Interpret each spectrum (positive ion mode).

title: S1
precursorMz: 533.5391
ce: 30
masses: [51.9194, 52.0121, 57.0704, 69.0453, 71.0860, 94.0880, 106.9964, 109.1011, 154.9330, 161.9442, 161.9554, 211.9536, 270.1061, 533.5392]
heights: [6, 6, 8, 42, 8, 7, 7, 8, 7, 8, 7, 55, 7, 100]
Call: Low-mass fragments fit 71.0860 C5H11+, 69.0453 C3H5N2+, 57.0704 C4H9+. Eluted at 1117 s.

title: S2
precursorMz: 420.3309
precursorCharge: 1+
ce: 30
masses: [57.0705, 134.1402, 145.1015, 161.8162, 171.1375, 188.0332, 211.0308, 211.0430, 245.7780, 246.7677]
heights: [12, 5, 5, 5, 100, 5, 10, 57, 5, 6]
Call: Likely Triethylene glycol bis(2-ethylhexanoate), CCCCC(CC)C(=O)OCCOCCOCCOC(=O)C(CC)CCCC or a close isomer (C22H42O6, [M+NH4]+). Confidence 0.73. Eluted at 1117 s.
Ranked candidates for C22H42O6 [M+NH4]+: Triethylene glycol bis(2-ethylhexanoate), CCCCC(CC)C(=O)OCCOCCOCCOC(=O)C(CC)CCCC 25%; 2-[2-(2-octanoyloxyethoxy)ethoxy]ethyl octanoate, CCCCCCCC(=O)OCCOCCOCCOC(=O)CCCCCCC 3%; CCCC(CCC)C(=O)OCCOCCOCCOC(=O)C(CCC)CCC (in silico) 3%; none of these 69%

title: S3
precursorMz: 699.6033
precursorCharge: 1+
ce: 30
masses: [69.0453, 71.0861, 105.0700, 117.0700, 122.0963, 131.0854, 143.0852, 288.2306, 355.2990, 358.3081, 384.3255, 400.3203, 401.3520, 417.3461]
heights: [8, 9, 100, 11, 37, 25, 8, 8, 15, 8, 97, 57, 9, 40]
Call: Ion formula probably C44H79N2O4+. Confidence 0.64. Eluted at 1118 s.
Ranked candidates for C44H78N2O4 [M+H]+: CCCCCCC(O)CC=CCCCCCCCC(=O)NCc1cccc(CNC(=O)CCCCCCCCCCC(O)CCCCCC)c1 (in silico) 15%; none of these 85%

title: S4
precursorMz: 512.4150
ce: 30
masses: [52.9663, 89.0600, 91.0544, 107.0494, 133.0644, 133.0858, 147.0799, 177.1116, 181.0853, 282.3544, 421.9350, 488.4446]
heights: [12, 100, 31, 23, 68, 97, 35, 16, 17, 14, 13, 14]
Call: Ion formula probably C26H58NO8+. This spectrum alone may not be enough to confirm it. Confidence 0.72. Eluted at 1119 s.
Ranked candidates for C26H54O8 [M+NH4]+: Dodecylheptaglycol, CCCCCCCCCCCCOCCOCCOCCOCCOCCOCCOCCO 45%; none of these 55%

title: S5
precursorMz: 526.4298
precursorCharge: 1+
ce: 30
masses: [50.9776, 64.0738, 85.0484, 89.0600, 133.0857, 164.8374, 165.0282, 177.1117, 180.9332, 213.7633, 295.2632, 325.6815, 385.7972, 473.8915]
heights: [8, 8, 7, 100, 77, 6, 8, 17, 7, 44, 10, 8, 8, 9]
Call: Likely formula C27H56O8 ([M+NH4]+, ion C27H60NO8+). Class: Organooxygen compounds. A better scan would help confirm this. Confidence 0.92. Eluted at 1119 s.
Ranked candidates for C27H56O8 [M+NH4]+: CCCCCCCCCCCCCOCCOCCOCCOCCOCCOCCOCCO 17%; CCCCCCCCCCCC(C)OCCOCCOCCOCCOCCOCCOCCO (in silico) 9%; none of these 74%

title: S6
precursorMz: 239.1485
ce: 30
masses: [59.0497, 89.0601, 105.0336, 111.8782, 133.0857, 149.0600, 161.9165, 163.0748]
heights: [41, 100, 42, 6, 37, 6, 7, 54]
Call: Assigned ions: 133.0857 C6H13O3+, 105.0336 C7H5O+, 89.0601 C4H9O2+, 59.0497 C3H7O+. Tentatively pentaethylene glycol, OCCOCCOCCOCCOCCO or a related isomer (C10H22O6, [M+H]+). Confidence 0.62. Eluted at 1119 s.
Ranked candidates for C10H22O6 [M+H]+: pentaethylene glycol, OCCOCCOCCOCCOCCO 26%; none of these 74%

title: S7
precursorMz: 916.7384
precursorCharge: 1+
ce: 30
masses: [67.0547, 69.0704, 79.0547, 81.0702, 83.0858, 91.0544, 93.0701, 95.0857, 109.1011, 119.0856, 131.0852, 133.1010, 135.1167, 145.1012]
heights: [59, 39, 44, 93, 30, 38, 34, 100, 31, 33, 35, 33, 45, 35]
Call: Peaks explained: 95.0857 C7H11+, 81.0702 C6H9+, 67.0547 C5H7+. Ion formula probably C59H98NO6+. Confidence 0.74. Eluted at 1119 s.

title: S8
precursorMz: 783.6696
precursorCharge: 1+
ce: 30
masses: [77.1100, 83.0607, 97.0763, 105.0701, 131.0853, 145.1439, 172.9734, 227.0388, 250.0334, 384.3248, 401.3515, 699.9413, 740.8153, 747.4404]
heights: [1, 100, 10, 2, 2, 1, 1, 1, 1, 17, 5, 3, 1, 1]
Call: Low-mass fragments fit 97.0763 C5H9N2+, 83.0607 C4H7N2+. Eluted at 1119 s.

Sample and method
Instrument: Thermo Q Exactive HF-X Orbitrap
Preparation in this study: Plasma fractionated by FPLC (Superose 6); lipids extracted with MTBE/methanol/water with SPLASH internal standard; reversed-phase C30 LC-MS, Q Exactive HF-X, polarity switching, 200-1400 m/z.
Study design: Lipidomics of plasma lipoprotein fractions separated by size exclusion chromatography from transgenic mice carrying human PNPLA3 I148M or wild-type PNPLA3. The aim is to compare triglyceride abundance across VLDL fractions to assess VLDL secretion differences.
Run type: pooled QC
Method: reversed phase C30, polarity switching
Sample metadata: chromatography: Reversed phase; Thermo Accucore C30 (150 x 2.1 mm, 2.6 µm); material: Blood (plasma)
Title: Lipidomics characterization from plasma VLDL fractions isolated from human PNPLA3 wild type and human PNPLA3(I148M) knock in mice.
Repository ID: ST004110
